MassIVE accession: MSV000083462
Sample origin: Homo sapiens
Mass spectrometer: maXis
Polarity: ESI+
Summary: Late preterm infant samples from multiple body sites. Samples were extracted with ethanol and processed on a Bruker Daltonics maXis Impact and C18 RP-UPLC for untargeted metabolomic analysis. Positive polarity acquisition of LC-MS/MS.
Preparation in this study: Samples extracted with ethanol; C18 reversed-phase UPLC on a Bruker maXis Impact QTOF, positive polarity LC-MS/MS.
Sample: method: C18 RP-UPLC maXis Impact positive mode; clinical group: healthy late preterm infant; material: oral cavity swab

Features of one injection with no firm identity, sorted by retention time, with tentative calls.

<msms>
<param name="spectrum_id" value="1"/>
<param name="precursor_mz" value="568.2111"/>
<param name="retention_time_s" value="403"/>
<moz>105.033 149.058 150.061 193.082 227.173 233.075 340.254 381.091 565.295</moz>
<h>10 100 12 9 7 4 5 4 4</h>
<assignment>"C7H5O+" "C9H9O2+" "" "" "" "" "" "" ""</assignment>
</msms>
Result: Ion C30H34NO10+, likely [M+NH4]+ of C30H30O10; structure open. This scan alone may not settle the call.
Candidates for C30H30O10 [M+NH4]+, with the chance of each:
  12% O=C(OCCOCCOC(=O)c1ccccc1C(=O)OCCOCCOC(=O)c1ccccc1)c1ccccc1 (in silico)
  5% O=C(OCCOCCOC(=O)c1ccc(C(=O)OCCOCCOC(=O)c2ccccc2)cc1)c1ccccc1 (in silico)
  83% other

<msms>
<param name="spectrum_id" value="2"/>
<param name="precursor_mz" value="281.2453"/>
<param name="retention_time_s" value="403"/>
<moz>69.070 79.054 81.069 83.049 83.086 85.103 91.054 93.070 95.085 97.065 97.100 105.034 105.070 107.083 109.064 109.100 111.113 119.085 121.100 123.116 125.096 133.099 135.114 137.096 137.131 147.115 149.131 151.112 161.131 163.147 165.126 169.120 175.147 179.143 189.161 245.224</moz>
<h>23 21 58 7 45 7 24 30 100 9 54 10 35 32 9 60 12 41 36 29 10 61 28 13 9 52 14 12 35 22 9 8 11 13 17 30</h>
<assignment>"C5H9+" "C6H7+" "C6H9+" "C5H7O+" "C6H11+" "C6H13+" "C7H7+" "C7H9+" "C7H11+" "C6H9O+" "C7H13+" "" "C8H9+" "" "C7H9O+" "C8H13+" "" "C9H11+" "C9H13+" "C9H15+" "C8H13O+" "" "" "C9H13O+" "C10H17+" "C11H15+" "C11H17+" "C10H15O+" "" "C12H19+" "C11H17O+" "C10H17O2+" "" "C12H19O+" "" "C18H29+ (2 H2O lost)"</assignment>
</msms>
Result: The ion is C18H33O2+. This scan alone may not settle the call.

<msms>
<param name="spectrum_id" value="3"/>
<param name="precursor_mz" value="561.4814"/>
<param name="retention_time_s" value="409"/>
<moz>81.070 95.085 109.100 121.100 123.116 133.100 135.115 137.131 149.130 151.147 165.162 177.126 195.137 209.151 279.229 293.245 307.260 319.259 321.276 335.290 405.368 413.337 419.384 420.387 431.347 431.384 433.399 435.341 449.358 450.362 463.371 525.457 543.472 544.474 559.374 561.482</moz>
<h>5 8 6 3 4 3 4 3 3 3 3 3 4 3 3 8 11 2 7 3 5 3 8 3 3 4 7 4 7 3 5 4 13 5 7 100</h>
<assignment>"C6H9+" "C7H11+" "C8H13+" "C9H13+" "C9H15+" "C10H13+" "C10H15+" "C10H17+" "" "C11H19+" "C12H21+" "C12H17O+" "C12H19O2+" "C13H21O2+" "C18H31O2+" "C19H33O2+" "C20H35O2+" "C21H35O2+" "C21H37O2+" "" "C27H49O2+" "" "C28H51O2+" "" "C28H47O3+" "C29H51O2+" "C29H53O2+" "" "C28H49O4+" "" "" "" "C36H63O3+ (H2O lost)" "" "" "precursor"</assignment>
</msms>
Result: The ion is C36H65O4+. This scan alone may not settle the call.

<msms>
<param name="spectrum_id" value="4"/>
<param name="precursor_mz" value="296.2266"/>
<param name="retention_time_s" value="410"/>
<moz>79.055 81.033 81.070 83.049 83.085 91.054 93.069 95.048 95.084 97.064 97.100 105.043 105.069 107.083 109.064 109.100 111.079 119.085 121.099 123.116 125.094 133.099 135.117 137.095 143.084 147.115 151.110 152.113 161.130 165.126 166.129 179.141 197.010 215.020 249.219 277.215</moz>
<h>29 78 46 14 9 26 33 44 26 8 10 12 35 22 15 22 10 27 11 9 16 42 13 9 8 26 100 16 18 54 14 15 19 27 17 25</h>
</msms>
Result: Tentatively the lipid FA 18:3;O (C18H30O3, [M+H]+). The selected precursor is its M+1 isotope peak.

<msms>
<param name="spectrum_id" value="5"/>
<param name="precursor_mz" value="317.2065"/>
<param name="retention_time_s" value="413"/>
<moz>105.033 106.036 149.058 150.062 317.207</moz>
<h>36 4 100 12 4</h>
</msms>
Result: Tentatively the lipid FA 18:3;O (C18H30O3, [M+Na]+). Another ion of the same compound would help confirm this.

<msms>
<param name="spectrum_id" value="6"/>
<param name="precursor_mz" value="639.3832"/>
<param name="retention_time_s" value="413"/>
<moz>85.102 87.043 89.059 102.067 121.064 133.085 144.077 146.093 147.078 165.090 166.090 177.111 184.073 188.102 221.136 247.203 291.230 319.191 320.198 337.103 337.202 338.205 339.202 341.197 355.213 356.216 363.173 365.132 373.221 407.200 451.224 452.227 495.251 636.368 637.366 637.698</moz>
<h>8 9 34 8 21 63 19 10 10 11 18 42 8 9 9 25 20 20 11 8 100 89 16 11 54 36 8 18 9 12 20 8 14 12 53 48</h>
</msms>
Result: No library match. No confident formula. Fragments with one fitting formula: 89.059 C4H9O2+, 87.043 C4H7O2+, 85.102 C6H13+.

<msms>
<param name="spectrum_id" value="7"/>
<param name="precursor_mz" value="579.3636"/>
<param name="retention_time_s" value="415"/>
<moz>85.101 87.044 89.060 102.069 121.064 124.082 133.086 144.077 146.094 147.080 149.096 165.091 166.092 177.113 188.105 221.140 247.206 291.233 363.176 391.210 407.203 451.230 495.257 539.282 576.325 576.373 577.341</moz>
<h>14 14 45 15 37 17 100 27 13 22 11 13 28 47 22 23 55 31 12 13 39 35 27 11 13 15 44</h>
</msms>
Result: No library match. No confident formula. Fragments with one fitting formula: 89.060 C4H9O2+, 87.044 C4H7O2+, 85.101 C6H13+.

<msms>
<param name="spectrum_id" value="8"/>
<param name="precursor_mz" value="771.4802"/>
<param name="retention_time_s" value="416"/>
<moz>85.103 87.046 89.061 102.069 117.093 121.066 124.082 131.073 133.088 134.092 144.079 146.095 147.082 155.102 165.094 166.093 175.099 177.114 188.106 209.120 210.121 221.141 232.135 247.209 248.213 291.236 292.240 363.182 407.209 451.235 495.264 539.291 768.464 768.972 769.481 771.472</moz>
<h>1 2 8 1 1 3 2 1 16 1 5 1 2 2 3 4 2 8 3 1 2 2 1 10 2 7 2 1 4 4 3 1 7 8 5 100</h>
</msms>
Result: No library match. No confident formula. Fragments with one fitting formula: 89.061 C4H9O2+, 85.103 C6H13+.

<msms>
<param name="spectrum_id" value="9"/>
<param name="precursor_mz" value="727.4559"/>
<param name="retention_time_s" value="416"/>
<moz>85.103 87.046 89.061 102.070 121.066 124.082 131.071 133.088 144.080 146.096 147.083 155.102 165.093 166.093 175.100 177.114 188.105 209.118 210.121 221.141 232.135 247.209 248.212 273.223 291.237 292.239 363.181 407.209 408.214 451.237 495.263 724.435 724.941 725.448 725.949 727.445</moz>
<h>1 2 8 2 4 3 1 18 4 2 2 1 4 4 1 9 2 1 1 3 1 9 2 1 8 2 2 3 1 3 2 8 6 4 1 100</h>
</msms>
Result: Best ion formula, uncertain: C37H68NaO12+. Another ion of the same compound would help confirm this.

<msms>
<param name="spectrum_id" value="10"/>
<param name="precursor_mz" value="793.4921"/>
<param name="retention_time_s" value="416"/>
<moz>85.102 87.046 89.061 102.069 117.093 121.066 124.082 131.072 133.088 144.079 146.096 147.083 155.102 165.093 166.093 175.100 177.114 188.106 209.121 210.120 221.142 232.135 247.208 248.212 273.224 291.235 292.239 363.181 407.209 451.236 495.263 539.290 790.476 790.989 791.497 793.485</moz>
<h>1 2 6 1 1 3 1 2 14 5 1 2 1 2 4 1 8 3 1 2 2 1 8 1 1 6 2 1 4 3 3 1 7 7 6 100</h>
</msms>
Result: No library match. No confident formula. Fragments with one fitting formula: 89.061 C4H9O2+, 87.046 C4H7O2+, 85.102 C6H13+.

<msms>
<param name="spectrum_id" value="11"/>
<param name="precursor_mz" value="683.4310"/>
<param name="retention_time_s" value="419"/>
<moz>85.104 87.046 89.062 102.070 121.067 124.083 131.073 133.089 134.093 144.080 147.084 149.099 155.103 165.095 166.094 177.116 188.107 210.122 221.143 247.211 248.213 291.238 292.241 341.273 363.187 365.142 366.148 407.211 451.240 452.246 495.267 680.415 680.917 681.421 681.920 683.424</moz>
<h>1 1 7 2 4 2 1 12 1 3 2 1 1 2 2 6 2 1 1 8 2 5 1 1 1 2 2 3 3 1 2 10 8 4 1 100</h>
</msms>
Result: Best ion formula, uncertain: C35H64NaO11+. This scan alone may not settle the call.

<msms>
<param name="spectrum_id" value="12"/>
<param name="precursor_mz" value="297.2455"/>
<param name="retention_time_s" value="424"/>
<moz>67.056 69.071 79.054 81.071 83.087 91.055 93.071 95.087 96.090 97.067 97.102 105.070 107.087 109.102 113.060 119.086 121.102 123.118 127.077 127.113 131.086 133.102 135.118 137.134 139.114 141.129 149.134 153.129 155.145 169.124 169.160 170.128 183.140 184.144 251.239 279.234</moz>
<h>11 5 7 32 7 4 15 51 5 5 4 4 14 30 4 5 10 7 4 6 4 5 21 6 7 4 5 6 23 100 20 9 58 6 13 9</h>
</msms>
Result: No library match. No confident formula. Mass differences fit CH2O2 to 251.239. Fragments with one fitting formula: 153.129 C10H17O+, 137.134 C10H17+, 135.118 C10H15+, 123.118 C9H15+, 121.102 C9H13+, 109.102 C8H13+, 107.087 C8H11+, 95.087 C7H11+, 93.071 C7H9+, 83.087 C6H11+, 81.071 C6H9+, 67.056 C5H7+.

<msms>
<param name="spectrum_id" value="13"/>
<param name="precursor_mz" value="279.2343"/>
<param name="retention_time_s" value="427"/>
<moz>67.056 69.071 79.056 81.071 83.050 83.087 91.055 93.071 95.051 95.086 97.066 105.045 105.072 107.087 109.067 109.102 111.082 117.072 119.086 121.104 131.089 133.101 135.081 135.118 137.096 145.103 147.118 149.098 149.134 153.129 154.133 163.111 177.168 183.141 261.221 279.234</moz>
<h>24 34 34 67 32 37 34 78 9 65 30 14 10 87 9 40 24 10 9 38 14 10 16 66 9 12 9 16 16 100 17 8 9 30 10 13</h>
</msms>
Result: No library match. Ranked ion formulas (unconfirmed): C18H31O2+, score 0.55. Under C18H31O2+: main product ions: 261.221 C18H29O+, 163.111 C11H15O+, 153.129 C10H17O+, 149.134 C11H17+, 147.118 C11H15+, 137.096 C9H13O+, 135.118 C10H15+, 135.081 C9H11O+, 133.101 C10H13+, 119.086 C9H11+, 117.072 C9H9+, 109.102 C8H13+, 107.087 C8H11+, 105.072 C8H9+, 97.066 C6H9O+, 95.086 C7H11+, 93.071 C7H9+, 91.055 C7H7+, 83.050 C5H7O+, 81.071 C6H9+, 79.056 C6H7+, 69.071 C5H9+, 67.056 C5H7+.

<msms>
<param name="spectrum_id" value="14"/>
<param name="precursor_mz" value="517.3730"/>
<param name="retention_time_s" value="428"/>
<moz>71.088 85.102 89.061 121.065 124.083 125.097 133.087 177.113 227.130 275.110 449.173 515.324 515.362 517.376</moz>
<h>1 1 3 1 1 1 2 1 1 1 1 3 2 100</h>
<assignment>"" "C6H13+" "C4H9O2+" "C8H9O+" "" "C8H13O+" "C6H13O3+" "C8H17O4+" "C12H19O4+" "" "" "" "" "precursor"</assignment>
</msms>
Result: Best ion formula, uncertain: C26H54NaO8+. Another ion of the same compound would help confirm this.

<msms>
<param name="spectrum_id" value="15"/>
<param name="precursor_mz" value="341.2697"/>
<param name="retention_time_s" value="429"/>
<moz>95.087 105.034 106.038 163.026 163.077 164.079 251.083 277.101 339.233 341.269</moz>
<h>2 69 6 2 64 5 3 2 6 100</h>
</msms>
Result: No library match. Ranked ion formulas (unconfirmed): C20H37O4+, score 0.54. Top candidate: [M+H]+ of C20H36O4. Under C20H37O4+: main product ions: 163.077 C10H11O2+, 105.034 C7H5O+.

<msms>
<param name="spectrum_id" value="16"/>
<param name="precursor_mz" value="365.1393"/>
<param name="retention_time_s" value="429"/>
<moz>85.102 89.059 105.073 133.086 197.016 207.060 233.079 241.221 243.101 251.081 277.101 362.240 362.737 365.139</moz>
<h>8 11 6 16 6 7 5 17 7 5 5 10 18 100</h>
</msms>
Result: Best ion formula, uncertain: C20H22NaO5+. This scan alone may not settle the call.
